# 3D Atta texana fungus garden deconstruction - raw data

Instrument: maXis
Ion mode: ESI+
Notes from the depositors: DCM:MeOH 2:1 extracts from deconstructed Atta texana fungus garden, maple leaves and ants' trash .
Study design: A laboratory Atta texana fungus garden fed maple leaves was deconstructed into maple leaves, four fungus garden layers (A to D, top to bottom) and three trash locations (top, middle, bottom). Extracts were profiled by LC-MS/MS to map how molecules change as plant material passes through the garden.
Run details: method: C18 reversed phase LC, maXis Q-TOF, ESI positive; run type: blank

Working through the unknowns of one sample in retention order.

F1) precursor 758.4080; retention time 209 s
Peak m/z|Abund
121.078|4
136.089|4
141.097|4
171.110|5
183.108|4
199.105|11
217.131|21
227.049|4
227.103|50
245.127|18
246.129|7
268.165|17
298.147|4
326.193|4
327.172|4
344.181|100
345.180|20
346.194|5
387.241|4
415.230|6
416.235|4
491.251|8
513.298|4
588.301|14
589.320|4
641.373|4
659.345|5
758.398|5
Ion C37H56N7O10+, likely [M+H]+ of C37H55N7O10; structure open. Class: Carboxylic acids and derivatives.
Chance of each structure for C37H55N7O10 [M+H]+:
CC(NC(=O)C(N)C(C)C)C(=O)N1CCCC1C(=O)NC(Cc1ccccc1)C(=O)N1CCCC1C(=O)NC(CCC(=O)O)C(=O)NC(C(=O)O)C(C)C (in silico): 22%
something else: 78%
Assigned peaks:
199.105: C7H13N5O2+•
268.165: C13H22N3O3+
346.194: C10H28N5O8+

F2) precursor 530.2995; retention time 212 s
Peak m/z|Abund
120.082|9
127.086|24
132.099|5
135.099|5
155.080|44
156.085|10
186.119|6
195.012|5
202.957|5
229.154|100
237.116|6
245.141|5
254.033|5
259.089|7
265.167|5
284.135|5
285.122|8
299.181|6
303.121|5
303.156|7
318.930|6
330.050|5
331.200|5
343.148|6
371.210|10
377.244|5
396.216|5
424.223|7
Ion C27H40N5O6+, likely [M+H]+ of C27H39N5O6; structure open. A better scan would help confirm this.
Chance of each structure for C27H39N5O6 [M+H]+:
CCC(C)C(NC(=O)C1CCCN1C(=O)C(Cc1ccccc1)NC(=O)C1CCCN1C(=O)CN)C(=O)O: 17%
CC(C)CC(NC(=O)C1CCCN1C(=O)C(Cc1ccccc1)NC(=O)C1CCCN1C(=O)CN)C(=O)O: 7%
something else: 76%
Assigned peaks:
120.082: C8H10N+
127.086: C6H11N2O+
229.154: C11H21N2O3+
284.135: C11H18N5O4+
371.210: C25H27N2O+
377.244: C21H33N2O4+
396.216: C24H30NO4+
424.223: C24H30N3O4+

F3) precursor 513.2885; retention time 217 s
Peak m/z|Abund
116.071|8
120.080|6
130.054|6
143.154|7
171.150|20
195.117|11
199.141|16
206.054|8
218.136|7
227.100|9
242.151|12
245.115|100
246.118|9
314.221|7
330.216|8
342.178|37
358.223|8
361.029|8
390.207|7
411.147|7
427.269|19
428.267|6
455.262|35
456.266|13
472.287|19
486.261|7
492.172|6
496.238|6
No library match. No formula scored well. Low-mass fragments fit 143.154 C8H19N2+, 120.080 C8H10N+, 116.071 C5H10NO2+.

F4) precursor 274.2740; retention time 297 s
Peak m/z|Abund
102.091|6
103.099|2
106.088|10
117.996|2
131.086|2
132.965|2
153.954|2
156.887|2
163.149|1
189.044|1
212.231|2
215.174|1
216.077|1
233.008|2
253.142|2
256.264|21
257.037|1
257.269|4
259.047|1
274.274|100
Composition C16H36NO2+; not identified further. A better scan would help confirm this.
Chance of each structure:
Palmitic acid, CCCCCCCCCCCCCCCC(=O)O as [M+NH4]+: 30%
Lauryldiethanolamine, CCCCCCCCCCCCN(CCO)CCO as [M+H]+: 8%
something else: 62%
Assigned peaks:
102.091: C5H12NO+
256.264: C16H34NO+ (H2O lost)
274.274: C16H36NO2+ (precursor)

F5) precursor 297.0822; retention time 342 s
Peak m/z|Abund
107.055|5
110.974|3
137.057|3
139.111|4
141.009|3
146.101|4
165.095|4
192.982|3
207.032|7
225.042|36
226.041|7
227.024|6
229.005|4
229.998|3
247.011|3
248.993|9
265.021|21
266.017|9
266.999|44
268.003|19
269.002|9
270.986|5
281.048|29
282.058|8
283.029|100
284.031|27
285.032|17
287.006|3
Reads as siloxane background ion. A better scan would help confirm this.

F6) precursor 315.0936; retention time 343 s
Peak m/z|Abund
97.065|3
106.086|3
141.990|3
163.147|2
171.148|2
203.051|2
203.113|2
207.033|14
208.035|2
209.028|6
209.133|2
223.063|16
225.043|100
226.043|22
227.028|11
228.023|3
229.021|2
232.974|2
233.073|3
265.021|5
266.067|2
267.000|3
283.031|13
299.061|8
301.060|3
Reads as siloxane background ion.

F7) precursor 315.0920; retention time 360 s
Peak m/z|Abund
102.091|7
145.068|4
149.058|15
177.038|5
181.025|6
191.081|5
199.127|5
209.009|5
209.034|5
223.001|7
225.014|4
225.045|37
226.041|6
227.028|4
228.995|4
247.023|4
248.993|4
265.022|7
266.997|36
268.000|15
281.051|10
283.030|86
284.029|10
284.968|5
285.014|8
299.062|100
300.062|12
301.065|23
Reads as siloxane background ion.

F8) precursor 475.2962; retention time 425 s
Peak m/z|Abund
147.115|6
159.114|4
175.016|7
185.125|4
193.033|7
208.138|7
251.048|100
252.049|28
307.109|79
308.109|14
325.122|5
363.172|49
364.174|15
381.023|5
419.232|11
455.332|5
Ion C28H44O4P+, likely [M+H]+ of C28H43O4P; structure open.

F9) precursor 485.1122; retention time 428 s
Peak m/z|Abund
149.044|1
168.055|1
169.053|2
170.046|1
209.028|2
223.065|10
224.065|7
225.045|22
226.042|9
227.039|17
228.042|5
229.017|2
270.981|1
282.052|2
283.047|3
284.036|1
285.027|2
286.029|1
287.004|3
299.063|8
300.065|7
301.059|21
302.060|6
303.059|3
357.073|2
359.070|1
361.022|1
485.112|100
Ion formula probably C23H21F3N2NaO3S+. Another ion of the same compound would help confirm this.
Assigned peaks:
224.065: C10H10F3NNa+
227.039: C11H6F2N2Na+
361.022: C15H9F3N2NaO2S+
485.112: C23H21F3N2NaO3S+ (precursor)

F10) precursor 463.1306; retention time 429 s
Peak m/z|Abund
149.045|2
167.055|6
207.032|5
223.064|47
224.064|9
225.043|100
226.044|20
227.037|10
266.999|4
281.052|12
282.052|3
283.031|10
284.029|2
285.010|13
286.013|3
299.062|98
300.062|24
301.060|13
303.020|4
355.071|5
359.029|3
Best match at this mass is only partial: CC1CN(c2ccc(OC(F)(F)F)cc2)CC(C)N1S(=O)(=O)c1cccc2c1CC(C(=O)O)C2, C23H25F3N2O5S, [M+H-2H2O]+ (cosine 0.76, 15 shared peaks). No formula scored well.

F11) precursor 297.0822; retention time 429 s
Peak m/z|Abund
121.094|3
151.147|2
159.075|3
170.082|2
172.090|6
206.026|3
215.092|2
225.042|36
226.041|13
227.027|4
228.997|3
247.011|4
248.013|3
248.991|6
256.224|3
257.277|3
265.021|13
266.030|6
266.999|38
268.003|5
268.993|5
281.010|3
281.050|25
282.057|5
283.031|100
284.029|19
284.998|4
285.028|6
Reads as metal adduct ion. A better scan would help confirm this.

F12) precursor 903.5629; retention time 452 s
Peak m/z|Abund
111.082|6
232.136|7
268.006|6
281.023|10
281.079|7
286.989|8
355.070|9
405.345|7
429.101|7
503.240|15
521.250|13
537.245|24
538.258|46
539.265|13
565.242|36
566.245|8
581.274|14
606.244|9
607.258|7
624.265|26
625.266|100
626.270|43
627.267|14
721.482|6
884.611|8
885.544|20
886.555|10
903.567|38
Ion C55H75N4O7+, likely [M+H]+ of C55H74N4O7; structure open. Class: Tetrapyrroles and derivatives. A better scan would help confirm this.
Chance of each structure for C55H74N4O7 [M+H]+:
C=Cc1c(C)c2cc3nc(c4c5nc(cc6[nH]c(cc1[nH]2)c(C)c6CC)C(C)=C5C(=O)OC4(O)C(=O)OC)C(CCC(=O)OCC=C(C)CCCC(C)CCCC(C)CCCC(C)C)C3C: 38%
something else: 62%
Assigned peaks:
521.250: C29H35N3O6+•
537.245: C29H35N3O7+•
538.258: C34H36NO5+
539.265: C32H35N4O4+
565.242: C33H33N4O5+
581.274: C34H37N4O5+
625.266: C35H37N4O7+
903.567: C55H75N4O7+ (precursor)

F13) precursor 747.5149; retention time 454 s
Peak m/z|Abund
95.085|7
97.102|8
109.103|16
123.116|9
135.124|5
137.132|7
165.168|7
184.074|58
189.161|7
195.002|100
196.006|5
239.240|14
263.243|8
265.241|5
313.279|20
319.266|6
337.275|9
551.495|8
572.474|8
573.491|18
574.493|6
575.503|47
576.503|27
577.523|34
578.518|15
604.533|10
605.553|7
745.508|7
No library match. No formula scored well. Low-mass fragments fit 137.132 C10H17+, 95.085 C7H11+.

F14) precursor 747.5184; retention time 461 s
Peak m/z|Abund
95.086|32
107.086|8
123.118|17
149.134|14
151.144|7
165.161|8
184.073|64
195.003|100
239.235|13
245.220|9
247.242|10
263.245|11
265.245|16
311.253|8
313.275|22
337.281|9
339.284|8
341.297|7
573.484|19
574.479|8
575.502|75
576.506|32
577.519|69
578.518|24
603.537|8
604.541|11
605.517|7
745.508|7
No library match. No formula scored well. Low-mass fragments fit 123.118 C9H15+, 107.086 C8H11+.

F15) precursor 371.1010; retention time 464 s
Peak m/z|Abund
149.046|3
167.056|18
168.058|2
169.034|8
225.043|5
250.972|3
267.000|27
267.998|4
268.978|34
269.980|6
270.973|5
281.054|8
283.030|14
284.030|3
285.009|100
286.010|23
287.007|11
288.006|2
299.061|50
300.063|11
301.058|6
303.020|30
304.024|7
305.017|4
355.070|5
Reads as siloxane background ion.

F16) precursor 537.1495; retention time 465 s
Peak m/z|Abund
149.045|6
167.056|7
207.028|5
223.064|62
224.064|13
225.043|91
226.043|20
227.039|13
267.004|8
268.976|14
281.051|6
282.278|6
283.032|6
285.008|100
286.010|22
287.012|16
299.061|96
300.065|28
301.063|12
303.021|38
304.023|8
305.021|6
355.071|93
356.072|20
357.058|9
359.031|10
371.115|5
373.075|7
Reads as siloxane background ion.

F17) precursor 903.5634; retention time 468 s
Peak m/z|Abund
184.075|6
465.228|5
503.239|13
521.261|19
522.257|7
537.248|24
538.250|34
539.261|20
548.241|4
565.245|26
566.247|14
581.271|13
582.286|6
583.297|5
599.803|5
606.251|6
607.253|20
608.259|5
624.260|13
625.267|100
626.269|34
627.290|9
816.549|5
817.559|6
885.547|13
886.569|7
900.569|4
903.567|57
Ion formula probably C55H75N4O7+. A better scan would help confirm this.
Chance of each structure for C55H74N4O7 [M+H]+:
C=Cc1c(C)c2cc3nc(c4c5nc(cc6[nH]c(cc1[nH]2)c(C)c6CC)C(C)=C5C(=O)OC4(O)C(=O)OC)C(CCC(=O)OCC=C(C)CCCC(C)CCCC(C)CCCC(C)C)C3C: 10%
C=Cc1c(C)c2cc3nc(c4c5nc(cc6[nH]c(cc1[nH]2)c(C)c6CC)C(C)=C5C1(O)OOC41C(=O)OC)C(CCC(=O)OCC=C(C)CCCC(C)CCCC(C)CCCC(C)C)C3C: 5%
something else: 85%
Assigned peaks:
184.075: C12H10NO+
503.239: C29H33N3O5+•
522.257: C29H36N3O6+
537.248: C32H33N4O4+
538.250: C38H34O3+•
539.261: C29H37N3O7+•
565.245: C33H33N4O5+
582.286: C36H40NO6+
583.297: C39H39N2O3+
607.253: C35H35N4O6+
624.260: C35H36N4O7+•
625.267: C35H37N4O7+
885.547: C55H73N4O6+ (H2O lost)
903.567: C55H75N4O7+ (precursor)

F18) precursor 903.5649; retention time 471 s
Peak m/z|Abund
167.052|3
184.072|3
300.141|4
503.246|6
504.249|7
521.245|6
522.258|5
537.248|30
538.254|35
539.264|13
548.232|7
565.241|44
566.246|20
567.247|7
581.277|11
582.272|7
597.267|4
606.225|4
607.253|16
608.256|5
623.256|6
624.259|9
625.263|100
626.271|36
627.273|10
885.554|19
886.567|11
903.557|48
Ion formula probably C55H75N4O7+. A better scan would help confirm this.
Chance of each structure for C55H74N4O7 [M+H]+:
C=Cc1c(C)c2cc3nc(c4c5nc(cc6[nH]c(cc1[nH]2)c(C)c6CC)C(C)=C5C(=O)OC4(O)C(=O)OC)C(CCC(=O)OCC=C(C)CCCC(C)CCCC(C)CCCC(C)C)C3C: 10%
C=Cc1c(C)c2cc3nc(c4c5nc(cc6[nH]c(cc1[nH]2)c(C)c6CC)C(C)=C5C1(O)OOC41C(=O)OC)C(CCC(=O)OCC=C(C)CCCC(C)CCCC(C)CCCC(C)C)C3C: 5%
something else: 85%
Assigned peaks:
504.249: C29H34N3O5+
521.245: C33H33N2O4+
522.258: C29H36N3O6+
537.248: C32H33N4O4+
538.254: C29H36N3O7+
539.264: C32H35N4O4+
565.241: C33H33N4O5+
581.277: C34H37N4O5+
607.253: C35H35N4O6+
625.263: C35H37N4O7+
626.271: C35H38N4O7+•
885.554: C55H73N4O6+ (H2O lost)
903.557: C55H75N4O7+ (precursor)

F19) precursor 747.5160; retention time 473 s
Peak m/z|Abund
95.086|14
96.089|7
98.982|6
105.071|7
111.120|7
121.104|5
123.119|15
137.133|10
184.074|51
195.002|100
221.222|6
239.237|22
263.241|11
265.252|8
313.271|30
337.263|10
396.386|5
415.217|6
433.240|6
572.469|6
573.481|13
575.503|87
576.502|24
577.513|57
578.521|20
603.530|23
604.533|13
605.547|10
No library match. No formula scored well. Low-mass fragments fit 137.133 C10H17+, 95.086 C7H11+.
